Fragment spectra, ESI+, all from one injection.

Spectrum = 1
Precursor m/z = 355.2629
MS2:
81.0693[18] (C6H9+)
105.0708[25] (C8H9+)
107.0859[35] (C8H11+)
119.0852[29] (C9H11+)
131.0862[25] (C10H11+)
133.1021[15] (C10H13+)
145.1009[36] (C11H13+)
147.1147[16]
157.1026[53]
159.1161[51] (C12H15+)
169.1024[26] (C13H13+)
173.1327[16] (C13H17+)
183.1176[15] (C14H15+)
185.1334[28] (C14H17+)
199.1470[31]
211.1478[19] (C16H19+)
213.1631[34] (C16H21+)
227.1460[18]
245.1551[23] (C16H21O2+)
273.1815[15]
353.2416[15]
355.2646[100] (C24H35O2+ precursor)
END
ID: Ion formula C24H35O2+; adduct and structure open. Class: Steroids and steroid derivatives. Confidence 0.97. Elutes at 4.7 min.

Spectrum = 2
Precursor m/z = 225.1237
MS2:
84.0813[15] (C5H10N+)
84.9582[4]
116.0696[6]
117.0696[5] (C9H9+)
120.0809[4]
134.0690[3]
134.0966[100] (C9H12N+)
135.1006[17]
161.1078[23] (C10H13N2+)
END
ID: Tentative composition C11H17N2O3+. Confidence 0.63. Elutes at 2.2 min.

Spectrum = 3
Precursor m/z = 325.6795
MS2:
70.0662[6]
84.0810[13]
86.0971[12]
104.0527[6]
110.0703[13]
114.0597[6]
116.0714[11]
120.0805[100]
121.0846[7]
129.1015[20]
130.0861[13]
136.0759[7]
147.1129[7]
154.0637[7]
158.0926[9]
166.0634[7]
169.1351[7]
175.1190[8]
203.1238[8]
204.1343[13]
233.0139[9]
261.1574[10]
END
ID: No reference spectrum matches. Formula: undetermined. By mass alone: 120.0805 C8H10N+, 116.0714 C5H10NO2+, 86.0971 C5H12N+, 84.0810 C5H10N+. Often a marker: 120.0805 (phenylalanine immonium); isomers are possible. Elutes at 2.5 min.

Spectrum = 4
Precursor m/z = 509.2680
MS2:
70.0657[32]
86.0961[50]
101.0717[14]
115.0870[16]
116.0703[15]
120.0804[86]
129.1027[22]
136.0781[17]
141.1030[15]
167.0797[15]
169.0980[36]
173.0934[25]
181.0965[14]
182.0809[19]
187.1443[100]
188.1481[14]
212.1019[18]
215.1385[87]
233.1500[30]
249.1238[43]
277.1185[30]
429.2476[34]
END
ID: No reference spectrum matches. Candidate ion formulas, none certain: C26H41N2O6S+ (88% of fragment height). By mass alone: 141.1030 C7H13N2O+, 129.1027 C6H13N2O+, 120.0804 C8H10N+, 116.0703 C5H10NO2+, 115.0870 C5H11N2O+, 101.0717 C4H9N2O+, 86.0961 C5H12N+, 70.0657 C4H8N+. Often a marker: 120.0804 (phenylalanine immonium), 86.0961 (leucine or isoleucine immonium), 70.0657 (proline immonium); isomers are possible. Elutes at 3.3 min.

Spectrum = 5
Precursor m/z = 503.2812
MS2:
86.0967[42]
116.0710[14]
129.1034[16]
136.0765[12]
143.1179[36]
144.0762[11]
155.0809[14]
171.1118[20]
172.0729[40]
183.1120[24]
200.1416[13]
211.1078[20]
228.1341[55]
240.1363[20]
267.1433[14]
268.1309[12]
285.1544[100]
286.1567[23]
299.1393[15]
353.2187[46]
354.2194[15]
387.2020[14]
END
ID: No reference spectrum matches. Formula: undetermined. By mass alone: 144.0762 C5H10N3O2+, 136.0765 C8H10NO+, 116.0710 C5H10NO2+, 86.0967 C5H12N+. Often a marker: 86.0967 (leucine or isoleucine immonium); isomers are possible. Elutes at 2.6 min.

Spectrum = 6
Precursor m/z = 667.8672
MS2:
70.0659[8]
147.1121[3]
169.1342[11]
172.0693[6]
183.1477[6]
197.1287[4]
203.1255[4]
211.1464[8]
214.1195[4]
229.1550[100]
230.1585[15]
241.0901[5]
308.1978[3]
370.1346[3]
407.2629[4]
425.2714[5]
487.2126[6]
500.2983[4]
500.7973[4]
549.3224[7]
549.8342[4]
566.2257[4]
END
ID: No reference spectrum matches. Formula: undetermined. By mass alone: 169.1342 C9H17N2O+, 70.0659 C4H8N+. Elutes at 4.2 min.

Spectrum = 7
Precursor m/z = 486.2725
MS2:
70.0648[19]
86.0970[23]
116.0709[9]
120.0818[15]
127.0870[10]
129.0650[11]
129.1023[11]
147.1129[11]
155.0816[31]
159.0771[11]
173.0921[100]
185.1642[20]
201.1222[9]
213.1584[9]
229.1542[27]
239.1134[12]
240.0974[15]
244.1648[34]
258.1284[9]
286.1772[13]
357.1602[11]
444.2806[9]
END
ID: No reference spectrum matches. Formula: undetermined. By mass alone: 173.0921 C7H13N2O3+, 155.0816 C7H11N2O2+, 147.1129 C6H15N2O2+, 129.1023 C6H13N2O+, 127.0870 C6H11N2O+, 116.0709 C5H10NO2+, 86.0970 C5H12N+, 70.0648 C4H8N+. Often a marker: 86.0970 (leucine or isoleucine immonium), 70.0648 (proline immonium); isomers are possible. Elutes at 2.9 min.

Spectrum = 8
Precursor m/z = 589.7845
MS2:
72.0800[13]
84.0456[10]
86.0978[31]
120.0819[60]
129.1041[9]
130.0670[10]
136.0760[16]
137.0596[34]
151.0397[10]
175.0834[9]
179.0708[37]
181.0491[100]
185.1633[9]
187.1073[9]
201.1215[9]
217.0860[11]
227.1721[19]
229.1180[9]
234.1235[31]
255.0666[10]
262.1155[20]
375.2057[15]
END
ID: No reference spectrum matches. Formula: undetermined. By mass alone: 136.0760 C8H10NO+. Often a marker: 136.0760 (tyrosine immonium); isomers are possible. Elutes at 3.7 min.

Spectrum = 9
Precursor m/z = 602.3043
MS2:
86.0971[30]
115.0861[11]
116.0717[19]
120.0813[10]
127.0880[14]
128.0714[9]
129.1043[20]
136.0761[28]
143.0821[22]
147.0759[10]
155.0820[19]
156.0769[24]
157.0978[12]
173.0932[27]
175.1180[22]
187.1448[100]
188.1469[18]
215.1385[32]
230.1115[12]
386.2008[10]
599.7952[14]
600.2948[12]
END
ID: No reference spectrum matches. Formula: undetermined. By mass alone: 157.0978 C7H13N2O2+, 156.0769 C6H10N3O2+, 155.0820 C7H11N2O2+, 147.0759 C5H11N2O3+, 143.0821 C6H11N2O2+, 136.0761 C8H10NO+, 128.0714 C6H10NO2+, 120.0813 C8H10N+, 115.0861 C5H11N2O+, 86.0971 C5H12N+. Often a marker: 136.0761 (tyrosine immonium), 86.0971 (leucine or isoleucine immonium); isomers are possible. Elutes at 3.0 min.

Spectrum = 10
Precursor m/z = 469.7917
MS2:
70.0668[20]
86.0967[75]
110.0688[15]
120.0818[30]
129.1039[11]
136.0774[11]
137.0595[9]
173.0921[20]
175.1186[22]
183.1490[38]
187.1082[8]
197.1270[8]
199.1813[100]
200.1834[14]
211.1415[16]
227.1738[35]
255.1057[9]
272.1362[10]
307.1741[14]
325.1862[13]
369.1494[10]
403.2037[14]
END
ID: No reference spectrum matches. Formula: undetermined. By mass alone: 173.0921 C7H13N2O3+, 86.0967 C5H12N+. Elutes at 3.3 min.

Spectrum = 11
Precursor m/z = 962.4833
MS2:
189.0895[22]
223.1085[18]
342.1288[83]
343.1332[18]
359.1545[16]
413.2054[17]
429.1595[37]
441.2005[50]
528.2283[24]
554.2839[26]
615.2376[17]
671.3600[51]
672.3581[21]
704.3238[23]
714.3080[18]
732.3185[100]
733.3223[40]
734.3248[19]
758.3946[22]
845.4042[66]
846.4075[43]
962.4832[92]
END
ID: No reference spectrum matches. Formula: undetermined. Elutes at 4.0 min.

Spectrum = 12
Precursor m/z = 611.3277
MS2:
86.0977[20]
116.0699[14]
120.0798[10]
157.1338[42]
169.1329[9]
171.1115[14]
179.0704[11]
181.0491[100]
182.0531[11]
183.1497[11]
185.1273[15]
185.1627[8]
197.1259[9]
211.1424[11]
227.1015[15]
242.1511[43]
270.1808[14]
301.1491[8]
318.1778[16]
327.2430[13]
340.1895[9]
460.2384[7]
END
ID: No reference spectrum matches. Formula: undetermined. By mass alone: 157.1338 C8H17N2O+. Elutes at 3.9 min.

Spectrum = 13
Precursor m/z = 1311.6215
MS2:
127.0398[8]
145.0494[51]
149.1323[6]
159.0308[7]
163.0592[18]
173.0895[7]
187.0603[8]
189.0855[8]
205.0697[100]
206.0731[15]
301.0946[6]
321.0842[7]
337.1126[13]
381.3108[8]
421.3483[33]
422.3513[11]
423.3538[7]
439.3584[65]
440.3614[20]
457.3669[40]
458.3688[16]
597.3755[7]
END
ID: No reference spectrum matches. Formula: undetermined. By mass alone: 149.1323 C11H17+, 127.0398 C6H7O3+. Elutes at 4.0 min.

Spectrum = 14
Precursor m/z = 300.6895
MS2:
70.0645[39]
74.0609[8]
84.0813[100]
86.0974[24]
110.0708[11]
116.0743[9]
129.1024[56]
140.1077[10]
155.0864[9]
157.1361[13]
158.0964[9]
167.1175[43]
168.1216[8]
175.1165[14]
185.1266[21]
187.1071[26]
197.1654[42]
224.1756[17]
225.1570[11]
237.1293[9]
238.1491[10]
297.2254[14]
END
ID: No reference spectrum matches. Formula: undetermined. By mass alone: 84.0813 C5H10N+, 70.0645 C4H8N+. Often a marker: 84.0813 (lysine or pipecolate immonium), 70.0645 (proline immonium); isomers are possible. Elutes at 2.4 min.

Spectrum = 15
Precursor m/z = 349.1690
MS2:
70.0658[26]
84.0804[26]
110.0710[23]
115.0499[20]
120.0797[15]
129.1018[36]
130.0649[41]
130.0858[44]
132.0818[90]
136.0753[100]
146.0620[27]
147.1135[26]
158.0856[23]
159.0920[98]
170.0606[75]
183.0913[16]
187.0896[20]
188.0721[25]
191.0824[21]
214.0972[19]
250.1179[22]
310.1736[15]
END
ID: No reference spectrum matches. Formula: undetermined. By mass alone: 159.0920 C10H11N2+, 130.0649 C9H8N+, 115.0499 C4H7N2O2+, 110.0710 C5H8N3+, 84.0804 C5H10N+, 70.0658 C4H8N+. Often a marker: 159.0920 (tryptophan immonium), 130.0649 (indole methylene), 110.0710 (histidine immonium); isomers are possible. Elutes at 2.7 min.

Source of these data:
Species: Acinonyx jubatus
Mass spectrometer: maXis
Sample metadata: health: healthy; method: C18 positive ESI maXis; material: feces; time: DAY 88
Dataset: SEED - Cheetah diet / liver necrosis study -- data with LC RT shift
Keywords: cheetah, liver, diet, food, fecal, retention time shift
